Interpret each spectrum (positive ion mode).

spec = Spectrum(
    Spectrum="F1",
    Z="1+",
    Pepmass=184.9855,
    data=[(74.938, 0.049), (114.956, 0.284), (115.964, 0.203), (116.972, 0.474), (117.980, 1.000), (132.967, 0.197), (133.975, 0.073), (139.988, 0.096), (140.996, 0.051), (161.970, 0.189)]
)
Reads as inorganic or metal-containing ion. Eluted at 394 s.

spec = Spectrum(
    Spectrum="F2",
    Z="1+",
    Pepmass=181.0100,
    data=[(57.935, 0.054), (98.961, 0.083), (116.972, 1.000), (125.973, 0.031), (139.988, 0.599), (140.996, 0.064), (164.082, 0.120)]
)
Reads as inorganic or metal-containing ion. A better scan would help confirm this. Eluted at 395 s.

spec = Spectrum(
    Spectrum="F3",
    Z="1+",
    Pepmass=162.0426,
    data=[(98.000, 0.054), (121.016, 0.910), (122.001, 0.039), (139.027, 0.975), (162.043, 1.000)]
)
Likely calcium adduct ion: CaC2H10N4O2+. Eluted at 396 s.

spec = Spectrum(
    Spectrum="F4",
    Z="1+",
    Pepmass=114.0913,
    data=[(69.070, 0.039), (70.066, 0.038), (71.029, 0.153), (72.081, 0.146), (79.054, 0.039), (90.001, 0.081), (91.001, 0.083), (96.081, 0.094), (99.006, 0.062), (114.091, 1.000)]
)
The ion is C6H12NO+. Eluted at 400 s.
Peaks: 69.070 = C5H9+ | 70.066 = C4H8N+ | 72.081 = C4H10N+ | 79.054 = C6H7+ | 96.081 = C6H10N+ | 114.091 = C6H12NO+ (precursor)

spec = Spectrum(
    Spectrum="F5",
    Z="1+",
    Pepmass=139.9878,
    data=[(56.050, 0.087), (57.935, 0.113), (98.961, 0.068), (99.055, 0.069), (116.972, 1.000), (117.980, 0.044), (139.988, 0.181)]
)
Reads as inorganic or metal-containing ion. A better scan would help confirm this. Eluted at 401 s.

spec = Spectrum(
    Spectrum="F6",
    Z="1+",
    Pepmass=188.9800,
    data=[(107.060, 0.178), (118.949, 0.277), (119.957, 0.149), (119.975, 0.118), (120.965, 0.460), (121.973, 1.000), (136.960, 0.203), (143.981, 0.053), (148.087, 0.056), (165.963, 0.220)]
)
Reads as inorganic or metal-containing ion. Eluted at 402 s.

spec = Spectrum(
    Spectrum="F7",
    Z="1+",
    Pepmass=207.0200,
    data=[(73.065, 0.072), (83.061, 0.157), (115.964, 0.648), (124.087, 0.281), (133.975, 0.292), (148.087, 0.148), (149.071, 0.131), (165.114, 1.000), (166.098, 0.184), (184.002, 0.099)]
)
No confident formula. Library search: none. Eluted at 402 s.

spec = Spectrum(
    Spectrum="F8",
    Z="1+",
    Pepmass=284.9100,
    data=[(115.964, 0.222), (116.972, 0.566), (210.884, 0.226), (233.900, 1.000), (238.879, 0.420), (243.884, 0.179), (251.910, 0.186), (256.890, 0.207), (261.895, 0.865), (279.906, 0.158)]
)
Reads as inorganic or metal-containing ion. Eluted at 402 s.

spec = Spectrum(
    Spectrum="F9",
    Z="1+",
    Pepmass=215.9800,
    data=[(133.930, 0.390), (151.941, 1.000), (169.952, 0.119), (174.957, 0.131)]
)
Reads as inorganic or metal-containing ion. Eluted at 403 s.

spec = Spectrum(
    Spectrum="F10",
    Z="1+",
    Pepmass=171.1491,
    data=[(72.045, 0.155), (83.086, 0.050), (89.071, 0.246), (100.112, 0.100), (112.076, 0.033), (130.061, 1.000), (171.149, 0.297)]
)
C9H19N2O+; most likely C9H18N2O as [M+H]+. No structure assigned. Much of the strong signal is not assigned to this ion. Eluted at 409 s.

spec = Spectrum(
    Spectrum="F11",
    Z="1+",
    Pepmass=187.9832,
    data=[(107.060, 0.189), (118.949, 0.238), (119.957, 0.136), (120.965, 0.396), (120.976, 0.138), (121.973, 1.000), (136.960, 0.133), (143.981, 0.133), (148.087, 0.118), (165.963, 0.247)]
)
Reads as inorganic or metal-containing ion. Eluted at 412 s.

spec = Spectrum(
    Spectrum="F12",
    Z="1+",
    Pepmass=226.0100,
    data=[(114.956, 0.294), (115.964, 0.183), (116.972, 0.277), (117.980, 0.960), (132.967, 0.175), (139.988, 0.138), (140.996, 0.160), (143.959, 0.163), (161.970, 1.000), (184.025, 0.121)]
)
Reads as inorganic or metal-containing ion. Eluted at 412 s.

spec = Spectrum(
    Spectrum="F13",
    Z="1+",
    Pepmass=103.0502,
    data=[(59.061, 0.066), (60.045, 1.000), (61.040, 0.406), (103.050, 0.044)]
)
Likely Acetylurea, CC(=O)NC(N)=O (C3H6N2O2, [M+H]+). Eluted at 414 s.
Peaks: 59.061 = C2H7N2+ | 60.045 = C2H6NO+ | 103.050 = C3H7N2O2+ (precursor)
Chance of each structure for C3H6N2O2 [M+H]+: Acetylurea, CC(=O)NC(N)=O: 0.80 | not listed: 0.20

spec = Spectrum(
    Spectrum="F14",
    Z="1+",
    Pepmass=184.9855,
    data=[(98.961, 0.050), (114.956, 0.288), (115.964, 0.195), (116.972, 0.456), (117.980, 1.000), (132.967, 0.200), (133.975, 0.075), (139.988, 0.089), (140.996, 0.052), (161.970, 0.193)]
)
Reads as inorganic or metal-containing ion. Eluted at 415 s.

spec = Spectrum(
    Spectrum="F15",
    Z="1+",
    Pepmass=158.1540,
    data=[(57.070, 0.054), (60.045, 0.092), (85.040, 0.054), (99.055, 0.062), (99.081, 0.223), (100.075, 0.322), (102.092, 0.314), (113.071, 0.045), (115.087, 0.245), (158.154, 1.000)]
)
C9H20NO+; most likely C9H19NO as [M+H]+. No structure assigned. Eluted at 416 s.
Peaks: 57.070 = C4H9+ | 60.045 = C2H6NO+ | 99.081 = C6H11O+ | 100.075 = C5H10NO+ | 102.092 = C5H12NO+ | 158.154 = C9H20NO+ (precursor)
Chance of each structure for C9H19NO [M+H]+: N,N-dibutylformamide, CCCCN(C=O)CCCC: 0.08 | N-heptylacetamide, CCCCCCCNC(C)=O: 0.05 | 3-methyl-N-propylpentanamide, CCCNC(=O)CC(C)CC: 0.05 | not listed: 0.82

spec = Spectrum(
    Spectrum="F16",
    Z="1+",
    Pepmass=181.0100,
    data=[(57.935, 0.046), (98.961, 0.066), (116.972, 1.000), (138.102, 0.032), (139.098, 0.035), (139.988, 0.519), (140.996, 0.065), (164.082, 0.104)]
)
Reads as inorganic or metal-containing ion. A better scan would help confirm this. Eluted at 416 s.

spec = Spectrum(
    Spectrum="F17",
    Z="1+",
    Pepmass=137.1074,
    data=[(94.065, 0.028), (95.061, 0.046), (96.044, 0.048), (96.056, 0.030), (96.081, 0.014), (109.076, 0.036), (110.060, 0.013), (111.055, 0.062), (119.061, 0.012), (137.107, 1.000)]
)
The ion is C8H13N2+. Eluted at 416 s.

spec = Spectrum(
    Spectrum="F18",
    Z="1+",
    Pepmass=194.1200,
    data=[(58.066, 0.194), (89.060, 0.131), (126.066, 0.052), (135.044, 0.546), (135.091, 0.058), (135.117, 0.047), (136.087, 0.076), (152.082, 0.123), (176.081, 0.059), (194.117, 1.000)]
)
C11H16NO2+; most likely C11H15NO2 as [M+H]+. No structure assigned. Eluted at 417 s.
Peaks: 58.066 = C3H8N+ | 135.044 = C8H7O2+ | 135.117 = C10H15+ | 194.117 = C11H16NO2+ (precursor)

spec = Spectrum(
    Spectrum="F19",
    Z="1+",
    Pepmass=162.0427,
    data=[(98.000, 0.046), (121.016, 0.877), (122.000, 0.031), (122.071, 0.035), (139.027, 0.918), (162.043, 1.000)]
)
The ion is C6H9KN3+. Another ion of the same compound would help confirm this. Eluted at 417 s.

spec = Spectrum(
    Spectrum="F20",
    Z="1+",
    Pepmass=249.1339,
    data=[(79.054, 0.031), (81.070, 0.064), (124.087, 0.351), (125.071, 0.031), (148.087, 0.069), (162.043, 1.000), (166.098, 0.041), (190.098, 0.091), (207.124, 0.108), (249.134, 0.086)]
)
Ion formula probably C12H17N4O2+. Another ion of the same compound would help confirm this. Eluted at 418 s.
Peaks: 81.070 = C6H9+ | 124.087 = C6H10N3+ | 148.087 = C8H10N3+ | 162.043 = C8H6N2O2+• | 166.098 = C8H12N3O+ | 190.098 = C10H12N3O+ | 207.124 = C10H15N4O+ | 249.134 = C12H17N4O2+ (precursor)

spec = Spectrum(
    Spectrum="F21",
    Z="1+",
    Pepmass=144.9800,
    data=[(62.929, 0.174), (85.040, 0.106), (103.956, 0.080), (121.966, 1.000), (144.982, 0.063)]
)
Reads as inorganic or metal-containing ion. A better scan would help confirm this. Eluted at 418 s.

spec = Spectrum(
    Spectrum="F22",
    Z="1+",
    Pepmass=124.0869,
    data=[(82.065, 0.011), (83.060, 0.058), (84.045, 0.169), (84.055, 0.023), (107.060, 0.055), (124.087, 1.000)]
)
The ion is C6H10N3+. Eluted at 419 s.

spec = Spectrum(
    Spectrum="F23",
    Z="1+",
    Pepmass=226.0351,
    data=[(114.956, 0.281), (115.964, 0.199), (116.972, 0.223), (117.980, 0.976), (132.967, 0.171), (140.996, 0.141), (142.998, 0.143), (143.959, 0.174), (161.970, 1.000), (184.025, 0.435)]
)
Reads as inorganic or metal-containing ion. Eluted at 419 s.

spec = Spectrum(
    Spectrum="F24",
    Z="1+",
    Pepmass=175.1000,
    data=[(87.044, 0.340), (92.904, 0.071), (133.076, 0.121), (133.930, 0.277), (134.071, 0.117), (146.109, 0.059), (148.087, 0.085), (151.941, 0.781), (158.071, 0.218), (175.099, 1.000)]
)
No confident formula. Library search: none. Eluted at 421 s.

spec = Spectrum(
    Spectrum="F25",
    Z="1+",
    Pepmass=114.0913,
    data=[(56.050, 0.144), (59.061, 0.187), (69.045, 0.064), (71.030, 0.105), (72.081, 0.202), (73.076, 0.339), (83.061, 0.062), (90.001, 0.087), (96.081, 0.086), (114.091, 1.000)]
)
C6H12NO+; most likely C6H11NO as [M+H]+. No structure assigned. Eluted at 421 s.

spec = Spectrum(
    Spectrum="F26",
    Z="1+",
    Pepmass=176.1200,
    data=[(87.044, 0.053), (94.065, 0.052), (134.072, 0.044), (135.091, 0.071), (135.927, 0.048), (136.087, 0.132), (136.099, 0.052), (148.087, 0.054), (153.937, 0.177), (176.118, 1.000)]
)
The ion is C10H14N3+. Eluted at 422 s.

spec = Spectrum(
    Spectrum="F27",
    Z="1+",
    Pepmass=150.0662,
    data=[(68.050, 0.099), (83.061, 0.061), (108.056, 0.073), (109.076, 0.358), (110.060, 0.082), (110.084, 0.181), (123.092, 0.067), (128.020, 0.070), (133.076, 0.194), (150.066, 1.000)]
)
Ion formula probably C7H8N3O+. Eluted at 422 s.

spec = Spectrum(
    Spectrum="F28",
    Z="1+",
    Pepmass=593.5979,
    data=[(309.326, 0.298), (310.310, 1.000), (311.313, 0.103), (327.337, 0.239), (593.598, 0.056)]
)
[M+H]+ of C38H76N2O2; probably CCCCCCCCCCCCCCCCCC(=O)NCCNC(=O)CCCCCCCCCCCCCCCCC or a near isomer. Class: Fatty Acyls. Eluted at 423 s.
Peaks: 309.326 = C20H41N2+ | 310.310 = C20H40NO+ | 327.337 = C20H43N2O+ | 593.598 = C38H77N2O2+ (precursor)
Chance of each structure for C38H76N2O2 [M+H]+: CCCCCCCCCCCCCCCCCC(=O)NCCNC(=O)CCCCCCCCCCCCCCCCC: 0.75 | not listed: 0.25

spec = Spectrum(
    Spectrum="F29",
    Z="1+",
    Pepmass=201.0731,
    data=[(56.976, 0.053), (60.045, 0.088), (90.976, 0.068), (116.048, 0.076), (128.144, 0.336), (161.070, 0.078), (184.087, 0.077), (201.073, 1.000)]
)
No confident formula. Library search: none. Eluted at 423 s.

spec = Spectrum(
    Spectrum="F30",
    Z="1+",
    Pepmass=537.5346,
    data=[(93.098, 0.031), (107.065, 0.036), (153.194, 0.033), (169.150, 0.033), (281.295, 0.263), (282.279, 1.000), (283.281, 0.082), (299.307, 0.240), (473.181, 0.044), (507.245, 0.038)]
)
Tentatively N-[2-(hexadecanoylamino)ethyl]hexadecanamide, CCCCCCCCCCCCCCCC(=O)NCCNC(=O)CCCCCCCCCCCCCCC or a related isomer (C34H68N2O2, [M+H]+). Eluted at 425 s.
Peaks: 281.295 = C18H37N2+ | 282.279 = C18H36NO+ | 299.307 = C18H39N2O+
Chance of each structure for C34H68N2O2 [M+H]+: N-[2-(hexadecanoylamino)ethyl]hexadecanamide, CCCCCCCCCCCCCCCC(=O)NCCNC(=O)CCCCCCCCCCCCCCC: 0.67 | not listed: 0.33

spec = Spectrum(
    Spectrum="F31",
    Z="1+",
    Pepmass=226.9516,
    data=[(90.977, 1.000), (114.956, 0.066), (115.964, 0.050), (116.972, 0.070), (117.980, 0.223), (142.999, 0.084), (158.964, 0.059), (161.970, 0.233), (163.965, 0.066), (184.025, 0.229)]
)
Reads as inorganic or metal-containing ion. Eluted at 426 s.

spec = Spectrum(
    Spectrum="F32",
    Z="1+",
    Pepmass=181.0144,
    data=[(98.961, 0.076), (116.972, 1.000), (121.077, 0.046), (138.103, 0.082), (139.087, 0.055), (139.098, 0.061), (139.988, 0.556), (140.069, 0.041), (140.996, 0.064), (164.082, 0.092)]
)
Likely nickel adduct ion: NiC6H9N3+. Eluted at 426 s.

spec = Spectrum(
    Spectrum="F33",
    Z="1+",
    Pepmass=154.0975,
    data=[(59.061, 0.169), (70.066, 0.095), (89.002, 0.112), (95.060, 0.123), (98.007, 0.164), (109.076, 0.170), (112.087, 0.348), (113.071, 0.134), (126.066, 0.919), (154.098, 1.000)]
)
C7H12N3O+; most likely C7H11N3O as [M+H]+. No structure assigned. Eluted at 426 s.
Peaks: 59.061 = C2H7N2+ | 70.066 = C4H8N+ | 95.060 = C5H7N2+ | 109.076 = C6H9N2+ | 112.087 = C5H10N3+ | 113.071 = C5H9N2O+ | 126.066 = C5H8N3O+ | 154.098 = C7H12N3O+ (precursor)
Chance of each structure for C7H11N3O [M+H]+: N-Acetylhistamine, CC(=O)NCCc1c[nH]cn1: 0.34 | not listed: 0.66

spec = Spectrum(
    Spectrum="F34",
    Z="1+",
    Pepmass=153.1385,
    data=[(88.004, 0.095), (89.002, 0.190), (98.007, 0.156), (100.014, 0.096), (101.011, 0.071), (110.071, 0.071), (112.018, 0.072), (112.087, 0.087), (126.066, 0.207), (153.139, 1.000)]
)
Ion formula probably C9H17N2+. A better scan would help confirm this. Eluted at 427 s.

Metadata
Source given for the study: environmental samples
Acquired on: Q Exactive
Study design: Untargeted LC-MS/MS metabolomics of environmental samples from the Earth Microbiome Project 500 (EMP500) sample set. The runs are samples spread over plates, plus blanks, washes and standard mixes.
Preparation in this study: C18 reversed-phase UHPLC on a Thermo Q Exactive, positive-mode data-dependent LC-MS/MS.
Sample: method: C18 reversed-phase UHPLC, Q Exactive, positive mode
Data set: EMP 500 Metabolomics
